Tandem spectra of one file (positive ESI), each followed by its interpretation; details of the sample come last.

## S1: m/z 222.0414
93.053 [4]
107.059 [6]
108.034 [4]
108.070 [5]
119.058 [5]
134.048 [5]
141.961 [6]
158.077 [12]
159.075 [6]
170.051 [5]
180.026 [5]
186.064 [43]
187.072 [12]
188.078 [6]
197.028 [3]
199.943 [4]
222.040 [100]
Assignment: Losses from the precursor: HCl to 186.064. Ion formula probably C10H9ClN3O+. A better scan would help confirm this. tR 1.8 min.

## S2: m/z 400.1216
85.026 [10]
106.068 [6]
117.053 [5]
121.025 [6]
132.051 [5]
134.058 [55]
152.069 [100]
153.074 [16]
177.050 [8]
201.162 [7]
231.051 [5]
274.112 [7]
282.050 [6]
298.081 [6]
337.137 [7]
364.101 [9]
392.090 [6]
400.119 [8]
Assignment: Ion C17H22NO10+, likely [M+H]+ of C17H21NO10; structure open. A better scan would help confirm this. Confidence 0.90. tR 2.9 min.
Possible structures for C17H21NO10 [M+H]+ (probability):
CNc1ccccc1C(=O)OC1OC(COC(=O)CC(=O)O)C(O)C(O)C1O (in silico) (12%)
other (88%)

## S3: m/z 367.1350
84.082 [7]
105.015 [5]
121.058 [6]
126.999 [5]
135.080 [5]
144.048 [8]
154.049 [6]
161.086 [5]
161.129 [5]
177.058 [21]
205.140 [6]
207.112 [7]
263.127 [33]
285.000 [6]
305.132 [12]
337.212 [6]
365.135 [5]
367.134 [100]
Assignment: No confident match or formula. tR 1.8 min.

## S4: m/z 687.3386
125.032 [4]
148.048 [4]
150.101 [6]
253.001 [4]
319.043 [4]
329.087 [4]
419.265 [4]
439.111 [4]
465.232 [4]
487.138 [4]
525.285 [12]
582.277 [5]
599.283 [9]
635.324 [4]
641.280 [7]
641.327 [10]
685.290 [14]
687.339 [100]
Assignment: Losses from the precursor: C6H10O5 to 525.285. tR 2.1 min.

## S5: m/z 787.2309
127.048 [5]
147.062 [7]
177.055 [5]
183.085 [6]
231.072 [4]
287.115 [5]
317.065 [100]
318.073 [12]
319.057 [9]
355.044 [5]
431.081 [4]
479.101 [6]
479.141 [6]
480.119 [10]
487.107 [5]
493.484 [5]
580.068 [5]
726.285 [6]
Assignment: Ion C34H43O21+, likely [M+H]+ of C34H42O21; structure open. Likely class: Flavonoids. Confidence 0.97. tR 2.1 min.
Possible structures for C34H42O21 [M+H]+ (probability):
COc1cc(-c2oc3cc(O)cc(O)c3c(=O)c2OC2OC(COC3OC(C)C(O)C(OC4OC(CO)C(O)C(O)C4O)C3O)C(O)C(O)C2O)ccc1O (9%)
COc1ccc(-c2oc3cc(OC4OC(CO)C(O)C(O)C4O)cc(O)c3c(=O)c2OC2OC(COC3OC(C)C(O)C(O)C3O)C(O)C(O)C2O)cc1O (6%)
COc1cc(-c2oc3cc(OC4OC(COC5OC(C)C(O)C(O)C5O)C(O)C(O)C4O)cc(O)c3c(=O)c2OC2OC(CO)C(O)C(O)C2O)ccc1O (4%)
other (81%)

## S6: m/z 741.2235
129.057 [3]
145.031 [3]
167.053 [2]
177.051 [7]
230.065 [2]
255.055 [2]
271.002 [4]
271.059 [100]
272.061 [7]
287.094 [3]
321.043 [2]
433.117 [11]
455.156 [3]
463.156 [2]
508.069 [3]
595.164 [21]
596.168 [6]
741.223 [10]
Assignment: Losses from the precursor: C6H10O4 to 595.164. Assigned ions: 595.164 C27H31O15+, 271.059 C15H11O5+. Ion C33H41O19+, likely [M+H]+ of C33H40O19; structure open. Confidence 0.83. tR 1.9 min.

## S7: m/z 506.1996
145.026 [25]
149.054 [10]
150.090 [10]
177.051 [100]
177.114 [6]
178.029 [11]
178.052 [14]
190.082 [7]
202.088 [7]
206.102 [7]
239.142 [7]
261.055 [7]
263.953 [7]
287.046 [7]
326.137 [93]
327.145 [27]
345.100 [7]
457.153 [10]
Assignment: Losses from the precursor: C6H12O6 to 326.137. tR 2.4 min.

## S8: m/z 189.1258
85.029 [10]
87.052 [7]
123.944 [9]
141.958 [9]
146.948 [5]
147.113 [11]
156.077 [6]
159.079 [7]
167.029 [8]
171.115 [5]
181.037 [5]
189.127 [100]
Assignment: Losses from the precursor: H2O to 171.115. Ion formula probably C13H17O+. A better scan would help confirm this. tR 2.2 min.

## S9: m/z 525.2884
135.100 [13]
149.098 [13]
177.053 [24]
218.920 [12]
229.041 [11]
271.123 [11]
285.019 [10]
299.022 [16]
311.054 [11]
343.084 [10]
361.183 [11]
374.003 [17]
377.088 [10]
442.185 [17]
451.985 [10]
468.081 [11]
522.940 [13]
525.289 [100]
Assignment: Ion formula probably C22H46NaO12+. This ion alone may not settle the call. tR 2.3 min.

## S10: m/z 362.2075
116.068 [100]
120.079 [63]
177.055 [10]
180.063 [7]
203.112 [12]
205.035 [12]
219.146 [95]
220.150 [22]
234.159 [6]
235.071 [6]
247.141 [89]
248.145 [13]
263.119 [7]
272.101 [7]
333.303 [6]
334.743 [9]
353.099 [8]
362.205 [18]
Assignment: Fragments: 263.119 C17H15N2O+, 235.071 C11H11N2O4+, 234.159 C13H20N3O+, 180.063 C9H10NO3+, 177.055 C10H9O3+. Ion C19H28N3O4+, likely [M+H]+ of C19H27N3O4; structure open. Much of the strong signal is not assigned to this ion. tR 1.8 min.

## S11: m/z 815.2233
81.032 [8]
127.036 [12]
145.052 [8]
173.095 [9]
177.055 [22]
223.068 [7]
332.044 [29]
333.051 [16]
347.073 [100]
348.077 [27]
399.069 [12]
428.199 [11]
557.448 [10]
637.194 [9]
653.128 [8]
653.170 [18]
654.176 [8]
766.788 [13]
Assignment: Losses from the precursor: C6H10O5 to 653.170. Fragment formulas: 399.069 C20H15O9+, 347.073 C17H15O8+, 177.055 C10H9O3+. Ion C35H43O22+, likely [M+H]+ of C35H42O22; structure open. Confidence 0.83. tR 2.5 min.

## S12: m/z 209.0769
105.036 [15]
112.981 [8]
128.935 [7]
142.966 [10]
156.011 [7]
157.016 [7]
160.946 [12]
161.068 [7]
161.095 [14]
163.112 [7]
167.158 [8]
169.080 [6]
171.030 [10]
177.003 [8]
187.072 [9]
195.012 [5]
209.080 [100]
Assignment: Ion formula probably C9H14NaO4+. This ion alone may not settle the call. tR 2.5 min.

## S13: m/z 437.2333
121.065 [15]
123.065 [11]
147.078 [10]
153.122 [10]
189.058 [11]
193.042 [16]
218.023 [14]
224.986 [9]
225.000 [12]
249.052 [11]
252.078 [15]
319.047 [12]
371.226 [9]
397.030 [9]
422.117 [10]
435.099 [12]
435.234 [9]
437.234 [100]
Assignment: Ion formula probably C18H38NaO10+. This ion alone may not settle the call. tR 2.0 min.

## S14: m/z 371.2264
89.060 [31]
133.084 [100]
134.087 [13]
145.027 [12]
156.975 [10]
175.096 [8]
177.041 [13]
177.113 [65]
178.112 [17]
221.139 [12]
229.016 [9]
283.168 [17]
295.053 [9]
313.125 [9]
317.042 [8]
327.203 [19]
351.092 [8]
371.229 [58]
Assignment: Ion formula probably C16H35O9+. A better scan would help confirm this. Confidence 0.79. tR 1.8 min.

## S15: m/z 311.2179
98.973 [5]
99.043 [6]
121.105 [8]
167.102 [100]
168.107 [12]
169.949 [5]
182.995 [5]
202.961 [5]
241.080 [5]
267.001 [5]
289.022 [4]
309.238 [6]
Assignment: Ion formula probably C16H32NaO4+. A better scan would help confirm this. Much of the strong signal is not assigned to this ion. tR 2.2 min.

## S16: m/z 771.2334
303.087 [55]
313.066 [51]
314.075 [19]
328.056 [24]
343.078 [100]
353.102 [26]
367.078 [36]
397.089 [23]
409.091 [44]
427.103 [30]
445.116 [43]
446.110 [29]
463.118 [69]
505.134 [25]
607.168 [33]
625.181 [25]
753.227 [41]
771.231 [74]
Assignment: Assigned ions: 343.078 C18H15O7+, 303.087 C16H15O6+. Tentatively 7-O-[alpha-rhamnosyl-(1->2)-glucosyl]isoscoparin, COc1cc(-c2cc(=O)c3c(O)c(C4OC(CO)C(O)C(O)C4O)c(OC4OC(CO)C(O)C(O)C4OC4OC(C)C(O)C(O)C4O)cc3o2)ccc1O or a related isomer (C34H42O20, [M+H]+). Likely class: Flavonoids. Confidence 0.52. tR 2.2 min.

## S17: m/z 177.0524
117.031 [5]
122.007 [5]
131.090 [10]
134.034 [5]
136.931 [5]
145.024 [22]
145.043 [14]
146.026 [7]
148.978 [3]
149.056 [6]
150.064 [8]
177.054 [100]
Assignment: Losses from the precursor: CO to 149.056, C2H4O2 to 117.031. tR 2.1 min.

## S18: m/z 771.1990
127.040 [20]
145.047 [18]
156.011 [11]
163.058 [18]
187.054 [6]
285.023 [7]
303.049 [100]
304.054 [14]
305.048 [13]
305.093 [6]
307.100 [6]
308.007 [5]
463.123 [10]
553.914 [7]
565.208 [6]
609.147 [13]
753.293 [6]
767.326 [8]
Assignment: Losses from the precursor: C6H10O5 to 609.147. Fragment formulas: 463.123 C22H23O11+, 305.048 C11H13O10+, 303.049 C15H11O7+, 127.040 C6H7O3+. Ion C33H39O21+, likely [M+H]+ of C33H38O21; structure open. Confidence 0.77. tR 2.3 min.

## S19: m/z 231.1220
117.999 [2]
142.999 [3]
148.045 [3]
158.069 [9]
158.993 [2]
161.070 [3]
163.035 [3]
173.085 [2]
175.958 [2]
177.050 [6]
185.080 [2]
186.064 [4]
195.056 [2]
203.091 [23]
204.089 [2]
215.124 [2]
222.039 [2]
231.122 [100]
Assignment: Losses from the precursor: C2H4 to 203.091, C2H7N to 186.064. Ion formula probably C12H15N4O+. A better scan would help confirm this. tR 1.7 min.

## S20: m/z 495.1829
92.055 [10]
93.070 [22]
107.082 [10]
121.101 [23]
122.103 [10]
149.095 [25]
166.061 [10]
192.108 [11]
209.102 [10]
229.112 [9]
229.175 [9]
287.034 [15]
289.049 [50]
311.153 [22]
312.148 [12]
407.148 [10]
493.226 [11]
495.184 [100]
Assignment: Ion formula probably C22H32NaO11+. This ion alone may not settle the call. tR 2.2 min.

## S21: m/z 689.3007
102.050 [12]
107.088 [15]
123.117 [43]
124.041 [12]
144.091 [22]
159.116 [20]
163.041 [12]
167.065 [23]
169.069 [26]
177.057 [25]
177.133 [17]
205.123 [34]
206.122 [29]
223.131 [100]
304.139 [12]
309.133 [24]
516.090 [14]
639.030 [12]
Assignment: Unknown. tR 1.8 min.

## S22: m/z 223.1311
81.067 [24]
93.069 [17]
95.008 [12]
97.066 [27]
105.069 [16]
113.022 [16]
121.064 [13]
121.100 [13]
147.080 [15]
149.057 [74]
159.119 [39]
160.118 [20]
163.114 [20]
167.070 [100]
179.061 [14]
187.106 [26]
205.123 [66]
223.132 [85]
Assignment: Composition C13H19O3+; not identified further. A better scan would help confirm this. Confidence 0.96. tR 1.8 min.

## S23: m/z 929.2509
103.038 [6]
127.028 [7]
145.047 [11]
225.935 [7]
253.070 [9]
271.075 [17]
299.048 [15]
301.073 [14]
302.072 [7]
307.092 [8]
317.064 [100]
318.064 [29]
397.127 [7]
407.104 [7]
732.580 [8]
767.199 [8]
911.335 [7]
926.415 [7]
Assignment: Fragment formulas: 317.064 C16H13O7+, 271.075 C19H11O2+. Ion formula probably C40H49O25+. Confidence 0.74. tR 2.8 min.

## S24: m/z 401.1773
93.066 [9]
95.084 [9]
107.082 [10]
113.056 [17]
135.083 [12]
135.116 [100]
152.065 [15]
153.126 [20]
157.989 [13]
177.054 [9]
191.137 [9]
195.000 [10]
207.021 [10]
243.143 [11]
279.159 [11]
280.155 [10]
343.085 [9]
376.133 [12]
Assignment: Ion formula probably C19H29O9+. A better scan would help confirm this. Confidence 0.67. tR 2.7 min.

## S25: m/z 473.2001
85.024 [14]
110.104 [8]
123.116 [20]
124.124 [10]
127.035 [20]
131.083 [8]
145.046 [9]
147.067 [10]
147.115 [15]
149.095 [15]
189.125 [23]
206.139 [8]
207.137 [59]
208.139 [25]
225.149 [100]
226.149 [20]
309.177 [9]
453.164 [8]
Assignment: Losses from the precursor: C12H20O10 to 149.095. Ion formula probably C22H33O11+. A better scan would help confirm this. Confidence 0.89. tR 2.2 min.

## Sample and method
Species: Citrus sinensis
MS platform: maXis 4G
Preparation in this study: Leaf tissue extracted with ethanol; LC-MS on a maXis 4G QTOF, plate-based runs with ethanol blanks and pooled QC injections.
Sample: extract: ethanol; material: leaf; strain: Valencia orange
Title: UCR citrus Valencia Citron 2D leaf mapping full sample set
